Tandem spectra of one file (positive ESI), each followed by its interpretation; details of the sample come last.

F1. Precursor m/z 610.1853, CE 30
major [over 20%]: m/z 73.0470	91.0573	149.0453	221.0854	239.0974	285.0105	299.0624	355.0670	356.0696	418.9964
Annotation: Reads as siloxane background ion. Elutes at 5.0 min.

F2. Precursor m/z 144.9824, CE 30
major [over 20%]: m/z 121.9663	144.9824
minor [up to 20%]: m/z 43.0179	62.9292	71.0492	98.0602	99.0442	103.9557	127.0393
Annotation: Reads as inorganic or metal-containing ion. Elutes at 5.0 min.

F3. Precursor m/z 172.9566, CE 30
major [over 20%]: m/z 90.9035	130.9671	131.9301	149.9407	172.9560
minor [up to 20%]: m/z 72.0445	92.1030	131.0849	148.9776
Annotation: Reads as inorganic or metal-containing ion. The spectrum may be mixed. Elutes at 5.0 min.

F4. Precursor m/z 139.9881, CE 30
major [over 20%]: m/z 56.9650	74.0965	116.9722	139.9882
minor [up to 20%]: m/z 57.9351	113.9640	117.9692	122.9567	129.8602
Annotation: Reads as inorganic or metal-containing ion. The spectrum may be mixed. Elutes at 5.0 min.

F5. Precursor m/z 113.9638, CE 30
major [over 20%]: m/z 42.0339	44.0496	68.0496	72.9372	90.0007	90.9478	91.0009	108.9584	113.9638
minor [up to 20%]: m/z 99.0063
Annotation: Probably not a sample metabolite as such: iron adduct ion, FeC2H4NO+. Elutes at 5.0 min.

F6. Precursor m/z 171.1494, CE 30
major [over 20%]: m/z 46.0653 [C2H8N+]	72.0445 [C3H6NO+ (C6H13N lost)]	83.0858 [C6H11+ from *C1CCCCC1]	89.0711 [C3H9N2O+ (C6H10 lost)]	130.9664	171.1496 [C9H19N2O+ precursor]
minor [up to 20%]: m/z 43.0067	45.9740	66.9959	112.1123 [C7H14N+ (C2H5NO lost)]
Annotation: Likely 3-Cyclohexyl-1,1-dimethylurea, CN(C)C(=O)NC1CCCCC1 (C9H18N2O, [M+H]+). Elutes at 5.0 min.
Structure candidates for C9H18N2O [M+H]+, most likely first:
3-Cyclohexyl-1,1-dimethylurea, CN(C)C(=O)NC1CCCCC1: 0.89
something else: 0.11

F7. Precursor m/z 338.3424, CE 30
major [over 20%]: m/z 57.0701 [C4H9+]	69.0703 [C5H9+]	71.0858 [C5H11+]	86.0597 [C4H8NO+]	97.1016 [C7H13+]	109.1016 [C8H13+]	135.1171 [C10H15+]	143.0944	284.0485	338.3427 [C22H44NO+ precursor]
Annotation: Tentative composition C22H44NO+. Elutes at 5.0 min.
Structure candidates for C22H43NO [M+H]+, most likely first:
4-[(Z)-octadec-9-enyl]morpholine, CCCCCCCCC=CCCCCCCCCN1CCOCC1: 0.11
something else: 0.89

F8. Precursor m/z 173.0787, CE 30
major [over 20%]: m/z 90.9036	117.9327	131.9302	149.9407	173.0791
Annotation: Reads as inorganic or metal-containing ion. A better scan would help confirm this. The spectrum may be mixed. Elutes at 5.0 min.

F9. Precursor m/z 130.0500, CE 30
major [over 20%]: m/z 84.0445 [C4H6NO+ (CH2O2 lost)]	130.0501 [C5H8NO3+ precursor]
minor [up to 20%]: m/z 42.0339 [C2H4N+ (C3H4O3 lost)]	57.0700	74.0965	84.0809	85.0070	87.0555	108.0227	126.9724
Annotation: Likely Pyroglutamic acid, O=C1CCC(C(=O)O)N1 (C5H7NO3, [M+H]+). Likely class: Carboxylic acids and derivatives. The spectrum may be mixed. Elutes at 5.0 min.
Structure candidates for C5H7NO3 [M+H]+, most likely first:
Pyroglutamic acid, O=C1CCC(C(=O)O)N1: 0.73
something else: 0.27

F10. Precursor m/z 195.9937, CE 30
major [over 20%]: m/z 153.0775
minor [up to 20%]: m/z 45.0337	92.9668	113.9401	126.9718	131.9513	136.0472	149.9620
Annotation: No annotation. Elutes at 5.0 min.

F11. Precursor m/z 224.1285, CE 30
major [over 20%]: m/z 58.0652 [C3H8N+]	93.0700 [C7H9+]	121.0650 [C8H9O+]	155.9751	165.0549 [C9H9O3+ (C3H9N lost)]	177.9567	178.9909	200.9728	224.1278 [C12H18NO3+ precursor]
minor [up to 20%]: m/z 156.9836
Annotation: Tentative composition C12H18NO3+. The spectrum may be mixed. Elutes at 5.0 min.

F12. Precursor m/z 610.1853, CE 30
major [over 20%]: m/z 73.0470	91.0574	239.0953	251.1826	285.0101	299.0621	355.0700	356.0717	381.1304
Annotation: Reads as siloxane background ion. A better scan would help confirm this. Elutes at 5.0 min.

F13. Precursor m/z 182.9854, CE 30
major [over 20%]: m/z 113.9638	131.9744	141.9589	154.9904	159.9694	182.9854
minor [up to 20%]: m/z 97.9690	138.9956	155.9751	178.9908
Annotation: Reads as inorganic or metal-containing ion. Elutes at 5.0 min.

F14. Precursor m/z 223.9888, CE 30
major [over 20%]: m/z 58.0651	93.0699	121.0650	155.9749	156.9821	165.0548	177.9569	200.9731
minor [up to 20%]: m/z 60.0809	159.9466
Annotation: Not annotated. Elutes at 5.0 min.

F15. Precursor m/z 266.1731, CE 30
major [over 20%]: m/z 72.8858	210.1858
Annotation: Tentatively N-Undecanoylglycine, CCCCCCCCCCC(=O)NCC(=O)O or a related isomer (C13H25NO3, [M+Na]+). This ion alone may not settle the call. Elutes at 5.0 min.

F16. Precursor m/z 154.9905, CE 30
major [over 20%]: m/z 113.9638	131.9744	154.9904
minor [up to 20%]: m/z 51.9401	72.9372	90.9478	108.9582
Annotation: Reads as inorganic or metal-containing ion. Elutes at 5.0 min.

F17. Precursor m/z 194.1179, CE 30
major [over 20%]: m/z 58.0652 [C3H8N+]	135.0444 [C8H7O2+ (C3H9N lost)]	153.0773	194.1178 [C11H16NO2+ precursor]
minor [up to 20%]: m/z 67.0292	176.0691
Annotation: C11H16NO2+; most likely C11H15NO2 as [M+H]+. No structure assigned. Elutes at 5.0 min.
Structure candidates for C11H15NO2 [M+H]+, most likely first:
1,3-Benzodioxolylbutanamine, CCC(N)Cc1ccc2c(c1)OCO2: 0.28
something else: 0.72

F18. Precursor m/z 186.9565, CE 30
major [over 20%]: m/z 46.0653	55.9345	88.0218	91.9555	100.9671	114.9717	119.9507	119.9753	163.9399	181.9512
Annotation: Reads as inorganic or metal-containing ion. Elutes at 5.0 min.

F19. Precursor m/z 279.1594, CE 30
major [over 20%]: m/z 149.0231 [C8H5O3+]
minor [up to 20%]: m/z 81.0699 [C6H9+]
Annotation: C16H23O4+; most likely C16H22O4 as [M+H]+. No structure assigned. A better scan would help confirm this. Elutes at 5.0 min.
Structure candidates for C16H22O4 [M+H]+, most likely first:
Dibutyl phthalate, CCCCOC(=O)c1ccccc1C(=O)OCCCC: 0.30
Diisobutyl phthalate, CC(C)COC(=O)c1ccccc1C(=O)OCC(C)C: 0.13
something else: 0.57

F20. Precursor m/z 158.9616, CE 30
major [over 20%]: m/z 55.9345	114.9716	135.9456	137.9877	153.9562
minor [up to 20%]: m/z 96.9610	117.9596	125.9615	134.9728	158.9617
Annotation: Reads as inorganic or metal-containing ion. Elutes at 5.0 min.

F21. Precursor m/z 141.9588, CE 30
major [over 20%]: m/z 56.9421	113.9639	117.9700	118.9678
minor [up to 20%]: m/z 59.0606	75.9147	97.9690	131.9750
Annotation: Reads as inorganic or metal-containing ion. Elutes at 5.0 min.

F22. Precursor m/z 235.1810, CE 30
major [over 20%]: m/z 86.0965 [C5H12N+]
minor [up to 20%]: m/z 74.0454	171.8784	235.1800 [C14H23N2O+ precursor]
Annotation: C14H23N2O+; most likely C14H22N2O as [M+H]+. No structure assigned. Elutes at 5.0 min.

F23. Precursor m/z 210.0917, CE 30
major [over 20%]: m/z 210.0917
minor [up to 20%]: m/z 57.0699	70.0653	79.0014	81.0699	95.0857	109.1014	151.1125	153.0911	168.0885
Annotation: By mass alone: 70.0653 C4H8N+, 57.0699 C4H9+. Elutes at 5.0 min.

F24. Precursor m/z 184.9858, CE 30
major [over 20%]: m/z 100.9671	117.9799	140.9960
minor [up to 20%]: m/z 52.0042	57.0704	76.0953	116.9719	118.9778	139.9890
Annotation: Reads as inorganic or metal-containing ion. Elutes at 5.0 min.

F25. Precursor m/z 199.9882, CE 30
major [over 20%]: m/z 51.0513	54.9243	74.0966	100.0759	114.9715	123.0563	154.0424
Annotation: Probably not a sample metabolite as such: iron adduct ion, FeC5H8N2O3+. A better scan would help confirm this. Elutes at 5.0 min.

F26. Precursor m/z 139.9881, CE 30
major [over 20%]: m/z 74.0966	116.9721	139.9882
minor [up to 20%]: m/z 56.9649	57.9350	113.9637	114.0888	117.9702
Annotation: Reads as inorganic or metal-containing ion. The spectrum may be mixed. Elutes at 5.0 min.

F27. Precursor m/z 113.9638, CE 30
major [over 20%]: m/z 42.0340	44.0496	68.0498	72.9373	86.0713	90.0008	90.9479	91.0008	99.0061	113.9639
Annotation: Probably not a sample metabolite as such: iron adduct ion, FeC2H4NO+. Elutes at 5.1 min.

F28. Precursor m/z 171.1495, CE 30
major [over 20%]: m/z 46.0653 [C2H8N+]	72.0445 [C3H6NO+ (C6H13N lost)]	83.0856 [C6H11+ from *C1CCCCC1]	89.0712 [C3H9N2O+ (C6H10 lost)]	130.9667	171.1500 [C9H19N2O+ precursor]
minor [up to 20%]: m/z 72.9747	148.9770
Annotation: Likely 3-Cyclohexyl-1,1-dimethylurea, CN(C)C(=O)NC1CCCCC1 (C9H18N2O, [M+H]+). Elutes at 5.1 min.
Structure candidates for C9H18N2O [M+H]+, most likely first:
3-Cyclohexyl-1,1-dimethylurea, CN(C)C(=O)NC1CCCCC1: 0.89
something else: 0.11

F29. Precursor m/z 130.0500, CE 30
major [over 20%]: m/z 84.0445 [C4H6NO+ (CH2O2 lost)]	130.0499 [C5H8NO3+ precursor]
minor [up to 20%]: m/z 42.0339 [C2H4N+ (C3H4O3 lost)]	57.0701	74.0967	84.0810	85.0070	87.0557	108.0231	126.9723
Annotation: Likely Pyroglutamic acid, O=C1CCC(C(=O)O)N1 (C5H7NO3, [M+H]+). Likely class: Carboxylic acids and derivatives. The spectrum may be mixed. Elutes at 5.1 min.
Structure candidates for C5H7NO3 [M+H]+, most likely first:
Pyroglutamic acid, O=C1CCC(C(=O)O)N1: 0.73
something else: 0.27

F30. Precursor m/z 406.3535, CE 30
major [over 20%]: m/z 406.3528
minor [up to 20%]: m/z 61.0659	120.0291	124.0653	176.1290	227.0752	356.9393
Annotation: Tentative composition C22H48NO5+. A better scan would help confirm this. Elutes at 5.1 min.

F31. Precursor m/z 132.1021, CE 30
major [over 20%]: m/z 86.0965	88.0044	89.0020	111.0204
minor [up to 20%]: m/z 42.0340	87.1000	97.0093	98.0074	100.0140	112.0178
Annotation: The ion is C6H14NO2+. May be an in-source fragment. Some main peaks are unassigned, so the spectrum may be mixed. Elutes at 5.1 min.

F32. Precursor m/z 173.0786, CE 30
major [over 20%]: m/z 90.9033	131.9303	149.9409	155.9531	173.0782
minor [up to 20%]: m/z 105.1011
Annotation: Reads as inorganic or metal-containing ion. A better scan would help confirm this. Elutes at 5.1 min.

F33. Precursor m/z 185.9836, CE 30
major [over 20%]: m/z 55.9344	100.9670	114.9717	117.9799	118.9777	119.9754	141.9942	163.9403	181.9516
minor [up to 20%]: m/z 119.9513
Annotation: Reads as inorganic or metal-containing ion. Elutes at 5.1 min.

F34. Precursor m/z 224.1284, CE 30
major [over 20%]: m/z 58.0652 [C3H8N+]	93.0700 [C7H9+]	121.0649 [C8H9O+]	155.9749	165.0549 [C9H9O3+ (C3H9N lost)]	177.9566	178.9910	200.9728	224.1284 [C12H18NO3+ precursor]
minor [up to 20%]: m/z 60.0809 [C3H10N+]
Annotation: Tentative composition C12H18NO3+. The spectrum may be mixed. Elutes at 5.1 min.

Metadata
Organism or sample type: Staphylococcus xylosus
MS platform: Thermo Orbitrap Exploris 120
Sample metadata: material: sterilized milk culture; treatment: psychrophilic isolate inoculated, 6.5 C for 10 days; method: positive ion mode; strain: isolate E63; group: psychrophile; chromatography: Reversed phase; ACQUITY UPLC HSS T3 (150 x 2.1mm,1.8um)
Data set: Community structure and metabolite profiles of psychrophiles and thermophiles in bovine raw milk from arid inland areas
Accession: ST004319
